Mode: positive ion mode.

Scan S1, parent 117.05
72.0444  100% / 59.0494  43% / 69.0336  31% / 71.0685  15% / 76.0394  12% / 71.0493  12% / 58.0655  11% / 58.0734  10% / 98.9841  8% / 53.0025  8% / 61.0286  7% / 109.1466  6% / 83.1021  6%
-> Fragments with one fitting formula: 58.0655 C3H8N+. Formula: undetermined. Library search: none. Retention time: 11.4 min.

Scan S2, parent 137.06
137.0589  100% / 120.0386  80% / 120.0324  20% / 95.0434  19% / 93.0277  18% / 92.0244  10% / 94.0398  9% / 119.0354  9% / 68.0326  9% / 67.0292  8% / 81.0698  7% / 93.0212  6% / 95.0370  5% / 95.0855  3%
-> Fragments with one fitting formula: 94.0398 C4H4N3+, 92.0244 C4H2N3+, 81.0698 C6H9+, 67.0292 C3H3N2+. Formula: undetermined. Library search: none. Retention time: 11.4 min.

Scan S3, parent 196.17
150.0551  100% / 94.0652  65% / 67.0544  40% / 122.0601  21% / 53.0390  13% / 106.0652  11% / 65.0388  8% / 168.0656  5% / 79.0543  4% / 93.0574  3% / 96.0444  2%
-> Fragments with one fitting formula: 94.0652 C6H8N+, 67.0544 C5H7+, 65.0388 C5H5+, 53.0390 C4H5+. Formula: undetermined. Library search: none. Retention time: 11.5 min.

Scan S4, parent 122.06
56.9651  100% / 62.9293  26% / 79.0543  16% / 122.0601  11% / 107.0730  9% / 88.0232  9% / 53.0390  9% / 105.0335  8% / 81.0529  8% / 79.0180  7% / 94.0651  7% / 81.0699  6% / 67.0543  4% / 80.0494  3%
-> Fragments with one fitting formula: 94.0651 C6H8N+, 79.0543 C6H7+, 79.0180 C5H3O+, 53.0390 C4H5+. Formula: undetermined. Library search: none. Retention time: 11.5 min.

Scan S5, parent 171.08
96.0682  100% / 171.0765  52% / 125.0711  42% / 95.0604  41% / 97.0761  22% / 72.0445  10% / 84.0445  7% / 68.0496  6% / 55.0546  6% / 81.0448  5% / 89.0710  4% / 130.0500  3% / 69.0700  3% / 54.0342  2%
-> Fragments with one fitting formula: 55.0546 C4H7+. Formula: undetermined. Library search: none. Retention time: 11.5 min.

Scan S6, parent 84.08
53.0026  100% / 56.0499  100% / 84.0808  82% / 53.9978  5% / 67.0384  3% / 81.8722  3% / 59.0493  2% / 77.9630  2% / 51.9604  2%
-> Fragments with one fitting formula: 56.0499 C3H6N+. Formula: undetermined. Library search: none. Retention time: 11.5 min.

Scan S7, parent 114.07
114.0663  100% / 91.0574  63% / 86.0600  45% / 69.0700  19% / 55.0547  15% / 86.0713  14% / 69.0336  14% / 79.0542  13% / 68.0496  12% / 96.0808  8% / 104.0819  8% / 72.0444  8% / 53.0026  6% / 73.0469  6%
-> Formula: undetermined. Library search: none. Retention time: 11.5 min.

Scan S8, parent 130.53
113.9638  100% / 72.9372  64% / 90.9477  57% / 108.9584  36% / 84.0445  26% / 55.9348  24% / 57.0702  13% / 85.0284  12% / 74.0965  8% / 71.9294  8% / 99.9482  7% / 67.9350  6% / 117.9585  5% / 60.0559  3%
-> Reads as inorganic or metal-containing ion. Estimated probability 0.80. Retention time: 11.5 min.

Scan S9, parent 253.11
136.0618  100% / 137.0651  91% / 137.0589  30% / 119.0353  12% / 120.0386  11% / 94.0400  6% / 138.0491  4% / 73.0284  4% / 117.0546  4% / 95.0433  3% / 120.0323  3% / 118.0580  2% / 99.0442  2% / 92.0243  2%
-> Fragments with one fitting formula: 119.0353 C5H3N4+, 94.0400 C4H4N3+. Formula: undetermined. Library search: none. Retention time: 11.5 min.

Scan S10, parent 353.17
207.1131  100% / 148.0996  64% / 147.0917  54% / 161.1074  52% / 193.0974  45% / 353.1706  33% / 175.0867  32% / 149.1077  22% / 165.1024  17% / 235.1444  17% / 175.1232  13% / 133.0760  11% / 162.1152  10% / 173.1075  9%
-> Fragments with one fitting formula: 173.1075 C11H13N2+, 165.1024 C9H13N2O+, 161.1074 C10H13N2+, 149.1077 C9H13N2+, 147.0917 C9H11N2+, 133.0760 C8H9N2+. Formula: undetermined. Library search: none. Retention time: 11.5 min.

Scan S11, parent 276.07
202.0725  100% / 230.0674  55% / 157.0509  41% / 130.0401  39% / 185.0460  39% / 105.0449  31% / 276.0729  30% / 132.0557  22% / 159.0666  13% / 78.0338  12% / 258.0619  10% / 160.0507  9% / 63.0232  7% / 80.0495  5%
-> Fragments with one fitting formula: 78.0338 C5H4N+, 63.0232 C5H3+. Formula: undetermined. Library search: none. Retention time: 11.5 min.

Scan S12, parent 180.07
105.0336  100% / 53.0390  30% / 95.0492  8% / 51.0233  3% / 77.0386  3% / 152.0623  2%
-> Formula: undetermined. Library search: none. Retention time: 11.5 min.

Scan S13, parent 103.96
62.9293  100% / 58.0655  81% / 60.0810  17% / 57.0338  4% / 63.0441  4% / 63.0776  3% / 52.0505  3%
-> Formula: undetermined. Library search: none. Retention time: 11.6 min.

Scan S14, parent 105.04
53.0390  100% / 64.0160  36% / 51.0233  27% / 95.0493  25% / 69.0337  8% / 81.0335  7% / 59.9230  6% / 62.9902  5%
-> Formula: undetermined. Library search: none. Retention time: 11.6 min.

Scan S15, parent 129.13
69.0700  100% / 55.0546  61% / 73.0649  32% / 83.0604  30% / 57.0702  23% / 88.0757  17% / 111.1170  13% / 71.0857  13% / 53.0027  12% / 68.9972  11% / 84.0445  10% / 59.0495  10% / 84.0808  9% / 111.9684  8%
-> Formula: undetermined. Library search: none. Retention time: 11.6 min.

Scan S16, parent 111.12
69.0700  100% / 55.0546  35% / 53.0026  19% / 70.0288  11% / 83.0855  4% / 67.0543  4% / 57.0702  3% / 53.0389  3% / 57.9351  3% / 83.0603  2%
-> Formula: undetermined. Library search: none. Retention time: 11.6 min.

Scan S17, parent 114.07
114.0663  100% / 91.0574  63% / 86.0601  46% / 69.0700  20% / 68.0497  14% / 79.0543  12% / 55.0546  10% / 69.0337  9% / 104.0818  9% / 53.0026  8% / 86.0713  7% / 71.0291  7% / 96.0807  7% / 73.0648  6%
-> Formula: undetermined. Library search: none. Retention time: 11.7 min.

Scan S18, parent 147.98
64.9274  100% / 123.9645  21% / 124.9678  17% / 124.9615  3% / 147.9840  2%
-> Reads as inorganic or metal-containing ion. Estimated probability 0.80. Retention time: 11.7 min.

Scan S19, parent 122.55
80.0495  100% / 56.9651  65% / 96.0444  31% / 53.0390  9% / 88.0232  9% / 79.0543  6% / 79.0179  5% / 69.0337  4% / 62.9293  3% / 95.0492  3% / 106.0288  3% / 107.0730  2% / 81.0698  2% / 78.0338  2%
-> Formula: undetermined. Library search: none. Retention time: 11.7 min.

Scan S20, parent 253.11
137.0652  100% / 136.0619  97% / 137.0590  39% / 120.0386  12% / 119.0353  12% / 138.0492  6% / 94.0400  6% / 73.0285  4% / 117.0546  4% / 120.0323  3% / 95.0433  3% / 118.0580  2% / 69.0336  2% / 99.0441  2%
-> Fragments with one fitting formula: 119.0353 C5H3N4+, 94.0400 C4H4N3+. Formula: undetermined. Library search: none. Retention time: 11.7 min.

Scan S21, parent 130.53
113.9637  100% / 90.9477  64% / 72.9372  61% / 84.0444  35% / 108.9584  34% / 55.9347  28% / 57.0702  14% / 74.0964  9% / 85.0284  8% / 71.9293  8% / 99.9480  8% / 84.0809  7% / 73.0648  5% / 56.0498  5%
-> Reads as inorganic or metal-containing ion. Estimated probability 0.80. Retention time: 11.7 min.

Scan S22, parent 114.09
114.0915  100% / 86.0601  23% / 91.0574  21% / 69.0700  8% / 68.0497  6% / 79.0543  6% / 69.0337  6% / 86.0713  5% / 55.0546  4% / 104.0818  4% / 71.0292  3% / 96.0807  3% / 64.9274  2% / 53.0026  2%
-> Fragments with one fitting formula: 96.0807 C6H10N+, 86.0713 C3H8N3+, 86.0601 C4H8NO+, 69.0700 C5H9+, 69.0337 C4H5O+, 68.0497 C4H6N+, 55.0546 C4H7+. Formula: undetermined. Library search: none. Retention time: 11.7 min.

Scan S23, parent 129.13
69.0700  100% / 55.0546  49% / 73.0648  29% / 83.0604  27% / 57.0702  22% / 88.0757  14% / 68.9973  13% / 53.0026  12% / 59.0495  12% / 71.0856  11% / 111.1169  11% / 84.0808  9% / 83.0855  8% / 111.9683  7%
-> Formula: undetermined. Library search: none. Retention time: 11.8 min.

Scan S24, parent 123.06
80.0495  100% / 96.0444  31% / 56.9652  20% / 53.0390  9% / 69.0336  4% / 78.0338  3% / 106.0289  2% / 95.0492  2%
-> Formula: undetermined. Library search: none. Retention time: 11.8 min.

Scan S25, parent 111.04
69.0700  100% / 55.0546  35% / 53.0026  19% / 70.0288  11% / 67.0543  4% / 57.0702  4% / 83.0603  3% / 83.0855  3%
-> Formula: undetermined. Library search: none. Retention time: 11.8 min.

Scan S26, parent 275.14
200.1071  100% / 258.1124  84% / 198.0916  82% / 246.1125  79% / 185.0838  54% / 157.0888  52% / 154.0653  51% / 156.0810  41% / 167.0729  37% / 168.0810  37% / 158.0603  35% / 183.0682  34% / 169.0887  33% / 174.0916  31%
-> Fragments with one fitting formula: 168.0810 C12H10N+, 156.0810 C11H10N+. Formula: undetermined. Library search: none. Retention time: 11.8 min.

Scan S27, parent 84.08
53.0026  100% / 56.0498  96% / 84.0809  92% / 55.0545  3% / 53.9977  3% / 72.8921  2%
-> Fragments with one fitting formula: 56.0498 C3H6N+. Formula: undetermined. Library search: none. Retention time: 11.9 min.

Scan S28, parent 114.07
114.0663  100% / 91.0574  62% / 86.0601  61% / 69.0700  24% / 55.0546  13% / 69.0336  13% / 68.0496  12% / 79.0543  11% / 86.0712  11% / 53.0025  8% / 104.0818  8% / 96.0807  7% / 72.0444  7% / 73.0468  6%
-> Formula: undetermined. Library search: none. Retention time: 11.9 min.

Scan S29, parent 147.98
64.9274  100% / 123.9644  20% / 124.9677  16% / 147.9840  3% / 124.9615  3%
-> Reads as inorganic or metal-containing ion. Estimated probability 0.80. Retention time: 11.9 min.

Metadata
Acquired on: Q Exactive
Method: MS/MS fragmentation, positive mode
Material: metabolite standard mixture 2 (amino acids, organic acids, sugars, lactones, carnitine, choline)
Run type: standard
Study: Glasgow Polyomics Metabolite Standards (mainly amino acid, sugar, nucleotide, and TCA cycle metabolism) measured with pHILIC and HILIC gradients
Keywords: Metabolite Standards, Reference Compounds, Amino acids, Sugars, TCA cycle intermediates, pHILIC
